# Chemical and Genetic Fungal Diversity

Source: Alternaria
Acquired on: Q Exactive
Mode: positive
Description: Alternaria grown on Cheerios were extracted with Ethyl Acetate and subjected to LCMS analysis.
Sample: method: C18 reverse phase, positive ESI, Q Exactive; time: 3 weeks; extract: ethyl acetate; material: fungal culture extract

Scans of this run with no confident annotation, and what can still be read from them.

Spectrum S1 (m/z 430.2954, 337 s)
# BIG PEAKS [above 40% of base peak]
214.107 [C10H16NO4+], 412.285 [C26H38NO3+ (loss of H2O)]
# MID-SIZE PEAKS [10-40%]
133.065 [C9H9O+], 161.132 [C12H17+], 170.118 [C9H16NO2+ from *c1c(O)c(C(C)CC)n(C)c1O], 182.118 [C10H16NO2+], 269.190 [C19H25O+ (loss of C7H15NO3)], 271.167, 272.170, 340.227 [C22H30NO2+ (loss of C4H10O2)], 358.237 [C22H32NO3+ from *C1C=CC2CC(C)CC(C)C2C1C(=O)c1c(O)c(C(C)CC)n(C)c1O], 390.071, 394.275 [C26H36NO2+ (loss of 2 H2O)], 411.289, 413.294 [C26H39NO3+•], 430.298 [C26H40NO4+ precursor]
# SMALL PEAKS [below 10%]
95.086 [C7H11+], 105.070 [C8H9+], 147.117 [C11H15+], 163.036, 213.164 [C16H21+], 399.177
Likely CCC(C)c1c(O)c(C(=O)C2C3C(C)CC(C)CC3C=CC2C2(C)OC2C)c(O)n1C (C26H39NO4, [M+H]+).
Structure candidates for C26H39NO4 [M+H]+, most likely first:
70% CCC(C)c1c(O)c(C(=O)C2C3C(C)CC(C)CC3C=CC2C2(C)OC2C)c(O)n1C
8% C=C(C(C)O)C1C=CC2CC(C)CC(C)C2C1C(O)=C1C(=O)C(C(C)CC)N(C)C1=O
3% CC1=CC2CC(C)CC(C)C2C(C(=O)C2=C(O)C(C(C)C)N(C)C2=O)C1C1(C)OC1C
19% other

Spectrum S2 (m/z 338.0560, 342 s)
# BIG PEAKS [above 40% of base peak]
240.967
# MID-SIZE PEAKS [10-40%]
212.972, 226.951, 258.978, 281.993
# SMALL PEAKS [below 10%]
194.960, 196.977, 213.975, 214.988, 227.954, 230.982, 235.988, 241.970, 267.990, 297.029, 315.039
Reads as inorganic or metal-containing ion.

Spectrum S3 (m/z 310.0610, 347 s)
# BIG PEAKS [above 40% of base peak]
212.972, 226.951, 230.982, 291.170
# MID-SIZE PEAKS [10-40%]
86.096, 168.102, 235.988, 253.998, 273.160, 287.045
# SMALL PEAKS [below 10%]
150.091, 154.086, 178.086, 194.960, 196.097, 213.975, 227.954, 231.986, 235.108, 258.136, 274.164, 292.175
Reads as inorganic or metal-containing ion.

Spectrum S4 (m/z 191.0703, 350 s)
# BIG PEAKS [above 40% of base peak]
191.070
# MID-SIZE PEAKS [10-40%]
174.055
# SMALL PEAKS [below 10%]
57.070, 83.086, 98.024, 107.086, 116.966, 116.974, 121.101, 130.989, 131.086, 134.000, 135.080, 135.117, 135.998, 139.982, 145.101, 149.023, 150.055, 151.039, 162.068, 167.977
Reads as calcium adduct ion (CaC5H15N2O3+).

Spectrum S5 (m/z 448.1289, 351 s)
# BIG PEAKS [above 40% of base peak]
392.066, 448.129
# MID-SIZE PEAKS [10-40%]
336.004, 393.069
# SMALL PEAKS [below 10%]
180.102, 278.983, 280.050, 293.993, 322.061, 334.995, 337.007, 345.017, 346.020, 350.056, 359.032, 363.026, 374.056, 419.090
Reads as metal adduct ion.

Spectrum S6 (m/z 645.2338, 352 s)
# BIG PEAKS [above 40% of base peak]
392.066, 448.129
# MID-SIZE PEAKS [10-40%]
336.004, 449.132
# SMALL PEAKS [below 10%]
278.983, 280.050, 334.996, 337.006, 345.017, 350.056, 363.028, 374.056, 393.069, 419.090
Best ion formula, uncertain: C33H39O13+. What was isolated is the M+2 isotope of that ion.

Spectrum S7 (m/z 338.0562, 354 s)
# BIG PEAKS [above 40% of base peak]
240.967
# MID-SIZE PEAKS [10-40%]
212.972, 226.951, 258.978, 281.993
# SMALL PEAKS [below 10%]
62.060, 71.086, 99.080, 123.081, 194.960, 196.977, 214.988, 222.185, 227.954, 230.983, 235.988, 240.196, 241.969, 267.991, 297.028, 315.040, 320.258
Reads as inorganic or metal-containing ion.

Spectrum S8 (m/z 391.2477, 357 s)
# BIG PEAKS [above 40% of base peak]
149.023 [C8H5O3+], 336.004
# MID-SIZE PEAKS [10-40%]
57.070 [C4H9+], 71.086 [C5H11+], 167.034 [C8H7O4+], 201.164 [C15H21+ (loss of C8H14O5)], 278.983, 293.993, 345.017, 350.056, 391.248 [C23H35O5+ precursor]
# SMALL PEAKS [below 10%]
81.070 [C6H9+], 95.086 [C7H11+], 109.101 [C8H13+], 123.044 [C7H7O2+], 159.117 [C12H15+], 251.201 [C16H27O2+ (loss of C7H8O3)], 265.999, 322.062, 334.994, 373.238 [C23H33O4+ (loss of H2O)], 374.056
Likely formula C23H34O5 ([M+H]+, ion C23H35O5+). This scan alone may not settle the call.

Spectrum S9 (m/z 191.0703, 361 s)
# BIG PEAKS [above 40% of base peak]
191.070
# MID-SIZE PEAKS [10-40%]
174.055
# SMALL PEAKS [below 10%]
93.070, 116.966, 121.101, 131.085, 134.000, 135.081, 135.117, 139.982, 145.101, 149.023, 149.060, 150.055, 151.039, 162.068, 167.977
Reads as calcium adduct ion (CaC5H15N2O3+).

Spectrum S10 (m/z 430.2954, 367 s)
# BIG PEAKS [above 40% of base peak]
214.107 [C10H16NO4+], 269.190 [C19H25O+ (loss of C7H15NO3)], 411.289, 412.286 [C26H38NO3+ (loss of H2O)]
# MID-SIZE PEAKS [10-40%]
85.065 [C5H9O+], 113.060 [C6H9O2+], 119.086 [C9H11+], 161.133 [C12H17+], 170.118 [C9H16NO2+], 182.118 [C10H16NO2+], 253.195 [C19H25+ (loss of C7H15NO4)], 267.174 [C19H23O+ (loss of C7H17NO3)], 270.194, 340.227 [C22H30NO2+ (loss of C4H10O2)], 358.238 [C22H32NO3+ (loss of C4H8O)], 393.279, 394.276, 413.294 [C26H39NO3+•], 430.299 [C26H40NO4+ precursor]
# SMALL PEAKS [below 10%]
271.206 [C19H27O+ (loss of C7H13NO3)], 353.247 [C24H33O2+ (loss of C2H7NO2)], 385.169
Best ion formula, uncertain: C26H40NO4+.

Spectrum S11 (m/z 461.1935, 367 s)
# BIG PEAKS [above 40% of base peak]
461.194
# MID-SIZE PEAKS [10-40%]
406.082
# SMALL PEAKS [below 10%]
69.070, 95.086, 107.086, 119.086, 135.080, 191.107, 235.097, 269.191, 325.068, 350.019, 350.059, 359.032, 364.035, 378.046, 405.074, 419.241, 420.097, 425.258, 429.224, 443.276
Likely formula C26H30O6 ([M+Na]+, ion C26H30NaO6+).

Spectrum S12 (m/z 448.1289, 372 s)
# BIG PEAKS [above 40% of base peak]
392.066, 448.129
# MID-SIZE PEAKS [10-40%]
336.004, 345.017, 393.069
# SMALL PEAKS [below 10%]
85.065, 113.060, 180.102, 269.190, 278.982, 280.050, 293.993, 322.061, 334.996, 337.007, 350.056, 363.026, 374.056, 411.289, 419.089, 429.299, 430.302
Reads as metal adduct ion.

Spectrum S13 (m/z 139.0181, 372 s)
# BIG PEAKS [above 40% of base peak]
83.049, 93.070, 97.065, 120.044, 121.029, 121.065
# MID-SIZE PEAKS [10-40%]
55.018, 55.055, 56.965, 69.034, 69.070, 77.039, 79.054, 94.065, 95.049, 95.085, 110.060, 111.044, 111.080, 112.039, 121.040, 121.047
Reads as calcium adduct ion (CaC4H7N2O+). This scan alone may not settle the call.

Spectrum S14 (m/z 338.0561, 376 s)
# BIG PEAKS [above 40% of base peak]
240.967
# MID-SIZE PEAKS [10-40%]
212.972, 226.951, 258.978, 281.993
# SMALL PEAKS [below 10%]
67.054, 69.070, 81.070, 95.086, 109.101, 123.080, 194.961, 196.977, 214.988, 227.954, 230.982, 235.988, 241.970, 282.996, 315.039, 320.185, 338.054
Reads as inorganic or metal-containing ion.

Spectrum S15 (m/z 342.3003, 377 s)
# BIG PEAKS [above 40% of base peak]
60.045 [C2H6NO+], 88.076 [C4H10NO+], 342.300 [C20H40NO3+ precursor]
# MID-SIZE PEAKS [10-40%]
81.070 [C6H9+], 95.086 [C7H11+], 109.101 [C8H13+], 278.051, 280.264 [C18H34NO+ (loss of C2H6O2)], 298.274 [C18H36NO2+ (loss of C2H4O)], 319.077
# SMALL PEAKS [below 10%]
67.054 [C5H7+], 69.070 [C5H9+], 83.086 [C6H11+], 93.070 [C7H9+], 107.086 [C8H11+], 121.101 [C9H13+], 279.052, 299.199, 299.278, 301.068, 320.079, 324.289 [C20H38NO2+ (loss of H2O)]
Best ion formula, uncertain: C20H40NO3+.

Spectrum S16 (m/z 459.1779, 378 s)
# BIG PEAKS [above 40% of base peak]
296.065 [C15H13NaO5+•]
# MID-SIZE PEAKS [10-40%]
297.070, 459.178 [C26H28NaO6+ precursor]
# SMALL PEAKS [below 10%]
69.070
Likely formula C26H28O6 ([M+Na]+, ion C26H28NaO6+).

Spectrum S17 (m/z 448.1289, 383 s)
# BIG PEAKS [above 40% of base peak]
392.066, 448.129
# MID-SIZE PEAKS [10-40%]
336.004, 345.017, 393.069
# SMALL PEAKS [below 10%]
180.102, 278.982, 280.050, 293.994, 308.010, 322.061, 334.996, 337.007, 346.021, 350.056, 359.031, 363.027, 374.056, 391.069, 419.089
Reads as metal adduct ion.

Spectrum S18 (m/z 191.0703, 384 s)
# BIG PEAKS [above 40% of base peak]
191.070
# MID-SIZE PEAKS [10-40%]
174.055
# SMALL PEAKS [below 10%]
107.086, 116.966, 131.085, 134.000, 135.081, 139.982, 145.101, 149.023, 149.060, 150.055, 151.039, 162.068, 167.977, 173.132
Reads as calcium adduct ion (CaC5H15N2O3+).

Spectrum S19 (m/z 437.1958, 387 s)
# BIG PEAKS [above 40% of base peak]
69.070 [C5H9+], 107.049 [C7H7O+], 437.196 [C26H29O6+ precursor]
# MID-SIZE PEAKS [10-40%]
121.065 [C8H9O+], 163.112 [C11H15O+]
# SMALL PEAKS [below 10%]
55.018 [C3H3O+], 57.070, 70.073, 79.054 [C6H7+], 93.070 [C7H9+], 95.049 [C6H7O+], 107.085 [C8H11+], 121.101 [C9H13+], 135.117, 145.101 [C11H13+], 164.115, 231.065, 249.074, 275.091 [C15H15O5+ (loss of C11H14O)], 365.174 [C23H25O4+ (loss of C3H4O2)], 367.190, 395.185
Best ion formula, uncertain: C26H29O6+.

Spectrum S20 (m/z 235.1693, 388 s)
# BIG PEAKS [above 40% of base peak]
235.169 [C15H23O2+ precursor]
# MID-SIZE PEAKS [10-40%]
57.070 [C4H9+ from *C(C)(C)C], 179.107 [C11H15O2+ from *c1cc(C=O)cc(C(C)(C)C)c1O]
# SMALL PEAKS [below 10%]
123.044, 180.110, 189.091, 217.086
Likely 3,5-Ditert-butyl-4-hydroxybenzaldehyde, CC(C)(C)c1cc(C=O)cc(C(C)(C)C)c1O (C15H22O2, [M+H]+).
Structure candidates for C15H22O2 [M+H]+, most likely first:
88% 3,5-Ditert-butyl-4-hydroxybenzaldehyde, CC(C)(C)c1cc(C=O)cc(C(C)(C)C)c1O
6% 3,5-Di-tert-butylsalicylaldehyde, CC(C)(C)c1cc(C=O)c(O)c(C(C)(C)C)c1
6% other

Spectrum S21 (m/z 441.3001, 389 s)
# BIG PEAKS [above 40% of base peak]
95.086 [C7H11+], 109.101 [C8H13+], 173.096 [C12H13O+], 441.301 [C28H41O4+ precursor]
# MID-SIZE PEAKS [10-40%]
69.070 [C5H9+], 71.086 [C5H11+], 81.070 [C6H9+], 83.086 [C6H11+], 89.060, 93.070 [C7H9+], 99.081 [C6H11O+], 107.086 [C8H11+], 121.101 [C9H13+], 123.117 [C9H15+], 135.117 [C10H15+], 137.096 [C9H13O+], 155.107 [C9H15O2+], 190.063 [C11H10O3+•], 191.107 [C12H15O2+], 285.185 [C19H25O2+ (loss of C9H16O2)], 405.279 [C28H37O2+ (loss of 2 H2O)], 423.289 [C28H39O3+ (loss of H2O)]
Likely formula C28H40O4 ([M+H]+, ion C28H41O4+). Class: Steroids and steroid derivatives.

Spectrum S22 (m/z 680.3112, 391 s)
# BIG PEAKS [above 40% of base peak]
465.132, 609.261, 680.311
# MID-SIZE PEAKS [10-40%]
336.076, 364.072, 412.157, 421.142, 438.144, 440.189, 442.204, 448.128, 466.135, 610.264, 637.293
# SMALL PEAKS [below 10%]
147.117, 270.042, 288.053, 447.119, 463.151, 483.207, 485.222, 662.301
Low-mass fragments fit 147.117 C11H15+.
